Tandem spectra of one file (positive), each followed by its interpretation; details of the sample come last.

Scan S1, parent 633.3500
strong (>25%): 73.0285 [C3H5O2+], 87.0440 [C4H7O2+], 89.0597 [C4H9O2+], 97.1011 [C7H13+], 125.0961, 133.0860 [C6H13O3+], 189.1121 [C9H17O4+], 227.1276 [C12H19O4+] | weak (<25%): 55.0551 [C4H7+], 59.0496 [C3H7O+], 67.0545 [C5H7+], 80.0553, 83.0856 [C6H11+], 102.0687, 103.0400 [C4H7O3+], 107.0855 [C8H11+], 109.1024 [C8H13+], 124.0821, 171.1040, 173.1174 [C9H17O3+], 177.1129 [C8H17O4+], 228.1347, 245.1415, 397.2296, 415.2396, 427.2316 [C22H35O8+], 445.2425 [C22H37O9+], 447.3547
ID: Best ion formula, uncertain: C31H53O13+. Another ion of the same compound would help confirm this. RT 4.6 min.

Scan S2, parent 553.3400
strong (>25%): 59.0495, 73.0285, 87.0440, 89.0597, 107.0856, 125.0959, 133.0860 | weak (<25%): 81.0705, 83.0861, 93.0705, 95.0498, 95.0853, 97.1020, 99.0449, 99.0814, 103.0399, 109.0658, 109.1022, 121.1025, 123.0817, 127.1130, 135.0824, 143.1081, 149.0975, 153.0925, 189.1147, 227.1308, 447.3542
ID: Fragments with one fitting formula: 143.1081 C8H15O2+, 127.1130 C8H15O+, 123.0817 C8H11O+, 121.1025 C9H13+, 109.1022 C8H13+, 109.0658 C7H9O+, 107.0856 C8H11+, 97.1020 C7H13+, 93.0705 C7H9+, 89.0597 C4H9O2+, 87.0440 C4H7O2+, 83.0861 C6H11+, 81.0705 C6H9+, 73.0285 C3H5O2+, 59.0495 C3H7O+. Often a marker: 89.0597 (polyethylene glycol unit); isomers are possible. RT 4.6 min.

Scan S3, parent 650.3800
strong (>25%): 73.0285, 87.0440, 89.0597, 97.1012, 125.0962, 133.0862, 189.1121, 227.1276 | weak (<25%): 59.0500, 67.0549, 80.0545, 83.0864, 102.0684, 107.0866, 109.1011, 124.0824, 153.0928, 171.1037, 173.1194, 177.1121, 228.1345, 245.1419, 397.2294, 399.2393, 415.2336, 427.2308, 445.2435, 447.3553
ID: Fragments with one fitting formula: 107.0866 C8H11+, 97.1012 C7H13+, 89.0597 C4H9O2+, 87.0440 C4H7O2+, 83.0864 C6H11+, 73.0285 C3H5O2+, 67.0549 C5H7+, 59.0500 C3H7O+. Often a marker: 89.0597 (polyethylene glycol unit); isomers are possible. RT 4.6 min.

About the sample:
Organism: Homo sapiens
Mass spectrometer: Q Exactive
Preparation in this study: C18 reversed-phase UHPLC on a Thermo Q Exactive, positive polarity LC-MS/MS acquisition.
Material: feces
Method: C18 RP-UHPLC, positive mode, Q Exactive
Title: ONR HumanStudy
Keywords: Sleep
